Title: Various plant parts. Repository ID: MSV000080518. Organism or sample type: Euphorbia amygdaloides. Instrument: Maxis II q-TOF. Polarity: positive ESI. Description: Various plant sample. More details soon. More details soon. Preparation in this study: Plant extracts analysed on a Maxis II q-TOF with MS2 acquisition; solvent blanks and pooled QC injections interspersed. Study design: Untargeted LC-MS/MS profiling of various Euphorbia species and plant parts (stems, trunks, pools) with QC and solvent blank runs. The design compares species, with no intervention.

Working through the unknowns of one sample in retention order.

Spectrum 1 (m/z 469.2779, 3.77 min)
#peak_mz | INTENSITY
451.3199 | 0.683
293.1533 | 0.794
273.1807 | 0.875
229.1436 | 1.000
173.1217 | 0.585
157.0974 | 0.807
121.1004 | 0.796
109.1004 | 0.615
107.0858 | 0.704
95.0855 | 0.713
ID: Tentative composition C25H41O8+.

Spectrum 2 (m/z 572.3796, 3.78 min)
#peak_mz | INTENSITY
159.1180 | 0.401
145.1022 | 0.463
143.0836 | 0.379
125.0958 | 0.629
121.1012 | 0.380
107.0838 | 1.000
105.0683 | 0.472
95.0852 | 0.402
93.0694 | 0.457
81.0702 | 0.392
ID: Ion C30H54NO9+, likely [M+NH4]+ of C30H50O9; structure open.

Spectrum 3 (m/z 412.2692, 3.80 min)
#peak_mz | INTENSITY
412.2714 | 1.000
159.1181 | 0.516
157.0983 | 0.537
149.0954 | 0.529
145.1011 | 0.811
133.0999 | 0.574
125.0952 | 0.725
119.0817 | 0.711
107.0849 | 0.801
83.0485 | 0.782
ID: Small ions: 149.0954 C10H13O+, 145.1011 C11H13+, 125.0952 C8H13O+, 107.0849 C8H11+.

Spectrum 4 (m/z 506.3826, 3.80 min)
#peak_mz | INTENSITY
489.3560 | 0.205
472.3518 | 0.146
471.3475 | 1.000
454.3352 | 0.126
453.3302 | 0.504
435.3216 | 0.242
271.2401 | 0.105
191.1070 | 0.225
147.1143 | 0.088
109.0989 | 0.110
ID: Tentative composition C30H52NO5+.

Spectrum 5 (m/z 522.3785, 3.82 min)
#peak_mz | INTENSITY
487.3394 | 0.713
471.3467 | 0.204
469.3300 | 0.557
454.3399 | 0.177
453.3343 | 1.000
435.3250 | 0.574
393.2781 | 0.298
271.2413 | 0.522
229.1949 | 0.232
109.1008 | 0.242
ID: Ion C30H52NO6+, likely [M+NH4]+ of C30H48O6; structure open.

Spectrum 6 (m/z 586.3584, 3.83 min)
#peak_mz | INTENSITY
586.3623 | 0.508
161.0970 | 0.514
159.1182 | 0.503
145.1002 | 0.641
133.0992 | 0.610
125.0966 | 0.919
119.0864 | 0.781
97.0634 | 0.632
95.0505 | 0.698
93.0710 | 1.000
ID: Small ions: 145.1002 C11H13+.

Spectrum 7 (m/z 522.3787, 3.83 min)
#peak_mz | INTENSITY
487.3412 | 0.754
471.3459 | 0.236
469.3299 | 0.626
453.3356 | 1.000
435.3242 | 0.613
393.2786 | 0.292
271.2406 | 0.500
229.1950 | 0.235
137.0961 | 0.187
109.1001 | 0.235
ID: Ion C30H52NO6+, likely [M+NH4]+ of C30H48O6; structure open.

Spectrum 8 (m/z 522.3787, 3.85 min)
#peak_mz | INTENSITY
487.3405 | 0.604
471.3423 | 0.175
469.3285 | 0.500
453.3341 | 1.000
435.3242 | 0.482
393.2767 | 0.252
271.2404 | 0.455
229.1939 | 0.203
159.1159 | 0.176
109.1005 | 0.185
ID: Ion C30H52NO6+, likely [M+NH4]+ of C30H48O6; structure open.

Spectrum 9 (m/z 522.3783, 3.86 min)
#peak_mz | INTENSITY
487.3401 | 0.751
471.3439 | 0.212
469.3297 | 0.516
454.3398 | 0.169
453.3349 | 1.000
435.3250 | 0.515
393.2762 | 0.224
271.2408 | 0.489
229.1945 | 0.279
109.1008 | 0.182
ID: Ion C30H52NO6+, likely [M+NH4]+ of C30H48O6; structure open.

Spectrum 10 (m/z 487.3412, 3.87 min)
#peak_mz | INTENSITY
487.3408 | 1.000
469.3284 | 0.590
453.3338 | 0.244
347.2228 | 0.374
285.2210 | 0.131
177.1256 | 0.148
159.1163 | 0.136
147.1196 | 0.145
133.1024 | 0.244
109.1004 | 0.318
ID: The ion is C30H47O5+. This scan alone may not settle the call.

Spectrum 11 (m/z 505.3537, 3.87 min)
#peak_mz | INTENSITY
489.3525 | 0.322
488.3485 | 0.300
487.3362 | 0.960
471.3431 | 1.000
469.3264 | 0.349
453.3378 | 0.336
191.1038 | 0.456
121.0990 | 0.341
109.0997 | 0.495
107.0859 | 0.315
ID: Tentative composition C30H49O6+. This scan alone may not settle the call.

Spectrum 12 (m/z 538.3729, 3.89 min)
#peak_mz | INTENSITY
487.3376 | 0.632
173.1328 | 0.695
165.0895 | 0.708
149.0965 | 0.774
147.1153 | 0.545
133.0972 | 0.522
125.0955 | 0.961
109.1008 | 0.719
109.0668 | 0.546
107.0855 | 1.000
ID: Tentative composition C30H52NO7+.

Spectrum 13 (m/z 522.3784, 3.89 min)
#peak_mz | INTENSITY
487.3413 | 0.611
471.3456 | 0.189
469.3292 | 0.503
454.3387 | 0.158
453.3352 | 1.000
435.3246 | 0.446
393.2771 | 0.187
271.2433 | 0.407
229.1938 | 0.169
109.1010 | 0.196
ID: Ion C30H52NO6+, likely [M+NH4]+ of C30H48O6; structure open.

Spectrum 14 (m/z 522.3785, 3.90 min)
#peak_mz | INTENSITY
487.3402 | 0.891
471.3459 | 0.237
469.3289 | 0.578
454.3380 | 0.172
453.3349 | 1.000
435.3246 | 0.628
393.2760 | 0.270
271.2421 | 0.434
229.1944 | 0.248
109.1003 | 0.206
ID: Ion C30H52NO6+, likely [M+NH4]+ of C30H48O6; structure open.

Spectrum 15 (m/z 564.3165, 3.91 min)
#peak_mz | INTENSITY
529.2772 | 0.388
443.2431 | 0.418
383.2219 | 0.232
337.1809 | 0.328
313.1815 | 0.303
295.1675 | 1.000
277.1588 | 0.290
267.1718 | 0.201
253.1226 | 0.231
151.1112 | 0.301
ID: Tentative composition C30H46NO9+.

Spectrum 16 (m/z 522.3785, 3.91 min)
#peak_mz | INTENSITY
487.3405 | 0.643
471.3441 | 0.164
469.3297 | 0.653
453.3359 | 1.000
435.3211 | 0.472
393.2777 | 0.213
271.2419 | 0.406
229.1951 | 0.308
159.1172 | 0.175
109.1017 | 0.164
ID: Ion C30H52NO6+, likely [M+NH4]+ of C30H48O6; structure open.

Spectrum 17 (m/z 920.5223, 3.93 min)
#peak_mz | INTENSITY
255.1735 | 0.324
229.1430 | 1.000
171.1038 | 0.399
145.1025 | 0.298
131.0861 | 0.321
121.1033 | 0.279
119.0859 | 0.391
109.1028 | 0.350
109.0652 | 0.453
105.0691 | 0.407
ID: Small ions: 105.0691 C8H9+.

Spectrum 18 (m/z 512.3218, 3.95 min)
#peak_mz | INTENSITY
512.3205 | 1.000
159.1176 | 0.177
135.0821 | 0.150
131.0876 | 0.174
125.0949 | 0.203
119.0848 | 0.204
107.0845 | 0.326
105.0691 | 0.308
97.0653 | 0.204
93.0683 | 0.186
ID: Small ions: 119.0848 C9H11+, 107.0845 C8H11+, 105.0691 C8H9+.

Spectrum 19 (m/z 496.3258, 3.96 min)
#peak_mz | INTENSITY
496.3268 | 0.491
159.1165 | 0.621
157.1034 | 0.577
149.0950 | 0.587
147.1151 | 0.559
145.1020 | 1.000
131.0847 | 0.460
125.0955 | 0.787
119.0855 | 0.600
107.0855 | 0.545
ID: Small ions: 159.1165 C12H15+, 131.0847 C10H11+, 125.0955 C8H13O+, 119.0855 C9H11+, 107.0855 C8H11+.

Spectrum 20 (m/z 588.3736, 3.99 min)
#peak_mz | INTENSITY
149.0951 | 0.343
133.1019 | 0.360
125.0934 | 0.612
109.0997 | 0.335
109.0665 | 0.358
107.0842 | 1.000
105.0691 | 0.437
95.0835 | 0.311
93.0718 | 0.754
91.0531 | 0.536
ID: Small ions: 149.0951 C10H13O+, 107.0842 C8H11+, 105.0691 C8H9+, 91.0531 C7H7+. Commonly read as 91.0531 (benzyl or tropylium), though other structures fit.

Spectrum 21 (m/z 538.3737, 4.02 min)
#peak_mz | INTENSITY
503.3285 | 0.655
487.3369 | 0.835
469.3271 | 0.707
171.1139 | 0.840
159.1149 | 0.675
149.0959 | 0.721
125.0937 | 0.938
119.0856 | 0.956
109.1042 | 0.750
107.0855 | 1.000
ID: Tentative composition C30H52NO7+.

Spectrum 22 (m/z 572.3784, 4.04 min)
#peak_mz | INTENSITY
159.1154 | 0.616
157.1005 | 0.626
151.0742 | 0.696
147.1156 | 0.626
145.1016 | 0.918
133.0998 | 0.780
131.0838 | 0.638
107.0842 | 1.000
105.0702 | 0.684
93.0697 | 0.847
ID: Ion C30H54NO9+, likely [M+NH4]+ of C30H50O9; structure open.

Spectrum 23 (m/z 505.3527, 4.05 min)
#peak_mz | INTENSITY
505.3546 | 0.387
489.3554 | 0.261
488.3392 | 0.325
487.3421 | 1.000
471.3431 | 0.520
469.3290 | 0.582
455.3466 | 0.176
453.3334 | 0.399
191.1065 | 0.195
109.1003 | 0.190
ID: Tentative composition C30H49O6+.

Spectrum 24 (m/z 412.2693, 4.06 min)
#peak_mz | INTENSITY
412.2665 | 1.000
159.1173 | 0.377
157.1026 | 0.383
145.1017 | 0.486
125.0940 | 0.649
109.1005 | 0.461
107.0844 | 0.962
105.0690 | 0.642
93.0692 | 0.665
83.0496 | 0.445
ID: Tentative composition C22H38NO6+. This scan alone may not settle the call.

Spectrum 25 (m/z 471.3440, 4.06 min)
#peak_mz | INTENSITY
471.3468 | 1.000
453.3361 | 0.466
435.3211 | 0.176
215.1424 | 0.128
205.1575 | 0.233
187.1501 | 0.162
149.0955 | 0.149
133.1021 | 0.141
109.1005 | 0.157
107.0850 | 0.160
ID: The ion is C30H47O4+. This scan alone may not settle the call.

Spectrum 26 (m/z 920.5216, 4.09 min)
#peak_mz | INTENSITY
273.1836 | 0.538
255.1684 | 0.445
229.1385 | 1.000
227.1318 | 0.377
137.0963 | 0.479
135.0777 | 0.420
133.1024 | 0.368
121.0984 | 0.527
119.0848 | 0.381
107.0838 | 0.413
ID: Small ions: 119.0848 C9H11+.

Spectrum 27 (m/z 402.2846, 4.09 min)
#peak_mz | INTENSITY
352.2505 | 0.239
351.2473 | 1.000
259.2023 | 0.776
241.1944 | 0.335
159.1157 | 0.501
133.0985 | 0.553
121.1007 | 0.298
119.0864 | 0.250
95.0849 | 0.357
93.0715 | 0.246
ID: Small ions: 159.1157 C12H15+, 95.0849 C7H11+.

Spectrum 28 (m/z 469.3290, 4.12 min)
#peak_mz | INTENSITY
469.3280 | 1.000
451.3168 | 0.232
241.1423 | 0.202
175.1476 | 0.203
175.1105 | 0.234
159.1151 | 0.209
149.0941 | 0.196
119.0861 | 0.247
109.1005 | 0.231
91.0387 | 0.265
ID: Tentative composition C30H45O4+.

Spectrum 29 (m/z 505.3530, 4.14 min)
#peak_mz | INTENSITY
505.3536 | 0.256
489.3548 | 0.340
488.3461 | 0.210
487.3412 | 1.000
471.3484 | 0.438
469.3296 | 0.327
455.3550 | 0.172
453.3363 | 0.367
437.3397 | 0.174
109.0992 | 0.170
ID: Tentative composition C30H49O6+.

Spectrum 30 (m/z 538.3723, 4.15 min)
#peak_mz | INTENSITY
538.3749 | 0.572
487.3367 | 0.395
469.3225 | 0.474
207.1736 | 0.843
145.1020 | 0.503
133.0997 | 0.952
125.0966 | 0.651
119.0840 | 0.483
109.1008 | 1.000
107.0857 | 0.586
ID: Small ions: 109.1008 C8H13+.
